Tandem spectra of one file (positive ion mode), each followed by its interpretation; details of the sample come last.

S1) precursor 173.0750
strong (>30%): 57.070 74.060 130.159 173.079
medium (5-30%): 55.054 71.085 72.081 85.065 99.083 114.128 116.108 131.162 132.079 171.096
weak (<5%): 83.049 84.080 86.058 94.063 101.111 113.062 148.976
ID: Low-mass fragments fit 74.060 C3H8NO+, 72.081 C4H10N+, 71.085 C5H11+, 57.070 C4H9+, 55.054 C4H7+. Elutes at 15.0 min.

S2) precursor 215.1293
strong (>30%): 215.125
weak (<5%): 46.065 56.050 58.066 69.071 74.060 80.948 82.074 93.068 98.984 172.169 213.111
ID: Low-mass fragments fit 69.071 C5H9+, 56.050 C3H6N+. Elutes at 15.1 min.

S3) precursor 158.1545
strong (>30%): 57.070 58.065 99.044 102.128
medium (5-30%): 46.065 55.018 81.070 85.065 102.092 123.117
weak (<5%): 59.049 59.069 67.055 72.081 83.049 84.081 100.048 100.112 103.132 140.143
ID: Low-mass fragments fit 102.128 C6H16N+, 58.065 C3H8N+, 57.070 C4H9+, 46.065 C2H8N+. Elutes at 15.2 min.

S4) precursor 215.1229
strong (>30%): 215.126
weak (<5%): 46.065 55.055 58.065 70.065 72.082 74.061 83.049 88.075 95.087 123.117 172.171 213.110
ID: Low-mass fragments fit 123.117 C9H15+, 95.087 C7H11+, 88.075 C4H10NO+, 74.061 C3H8NO+, 70.065 C4H8N+, 58.065 C3H8N+, 55.055 C4H7+, 46.065 C2H8N+. Often a marker: 70.065 (proline immonium); isomers are possible. Elutes at 15.4 min.

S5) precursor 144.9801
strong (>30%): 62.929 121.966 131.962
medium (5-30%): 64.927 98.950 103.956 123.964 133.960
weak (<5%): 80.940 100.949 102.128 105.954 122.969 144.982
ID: Likely inorganic or metal-containing ion. Estimated probability 0.80. Elutes at 15.5 min.

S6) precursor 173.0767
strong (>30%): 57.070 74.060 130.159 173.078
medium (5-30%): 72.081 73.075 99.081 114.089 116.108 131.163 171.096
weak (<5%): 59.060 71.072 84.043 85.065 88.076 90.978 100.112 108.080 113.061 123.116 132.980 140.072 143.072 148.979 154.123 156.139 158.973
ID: Low-mass fragments fit 57.070 C4H9+. Elutes at 15.6 min.

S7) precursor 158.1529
strong (>30%): 58.065 [C3H8N+] 158.154 [C9H20NO+ (precursor)]
medium (5-30%): 57.070 [C4H9+] 81.070 [C6H9+ (loss of C3H11NO)] 85.065 [C5H9O+ (loss of C4H11N)] 99.044 102.128 [C6H16N+ (loss of C3H4O)] 123.117 [C9H15+ (loss of H2O + NH3)]
weak (<5%): 46.066 55.018 55.054 59.049 59.069 67.054 83.049 84.081 95.086 140.143
ID: [M+H]+ of C9H19NO; best candidate, uncertain: 2,2,6,6-Tetramethyl-4-piperidinol, CC1(C)CC(O)CC(C)(C)N1. A better scan would help confirm this. Estimated probability 0.55. Elutes at 15.7 min.
Candidates for C9H19NO [M+H]+, with the chance of each: 2,2,6,6-Tetramethyl-4-piperidinol, CC1(C)CC(O)CC(C)(C)N1 55%; not listed 45%

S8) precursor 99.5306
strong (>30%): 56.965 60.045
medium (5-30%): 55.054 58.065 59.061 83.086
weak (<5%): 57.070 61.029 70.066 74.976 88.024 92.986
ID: No confident match or formula. Elutes at 15.7 min.

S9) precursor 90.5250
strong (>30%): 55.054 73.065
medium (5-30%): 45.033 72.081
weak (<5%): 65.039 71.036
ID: Unassigned. Elutes at 15.8 min.

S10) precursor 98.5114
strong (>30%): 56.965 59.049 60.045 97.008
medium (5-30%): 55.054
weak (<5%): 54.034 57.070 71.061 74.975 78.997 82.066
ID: Not annotated. Elutes at 15.8 min.

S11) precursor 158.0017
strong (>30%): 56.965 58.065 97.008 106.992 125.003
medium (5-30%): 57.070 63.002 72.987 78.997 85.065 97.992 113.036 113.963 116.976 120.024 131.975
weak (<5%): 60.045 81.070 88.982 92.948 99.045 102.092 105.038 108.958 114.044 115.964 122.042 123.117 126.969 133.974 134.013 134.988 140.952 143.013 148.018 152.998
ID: No annotation. Elutes at 15.9 min.

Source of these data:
Species: Taonia atomaria
Mass spectrometer: LCMS-qTOF
Study design: Surface metabolites of the brown alga Taonia atomaria were extracted by a brief methanol dip as part of the EMBRC-France EMPREINTES project.
Preparation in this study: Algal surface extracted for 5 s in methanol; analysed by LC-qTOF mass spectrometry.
Sample metadata: material: algal surface extract; extract: methanol, 5 s surface dip
Study: Taonia atomaria EMPREINTES project
Tags: Seaweed Surface Metabolomics
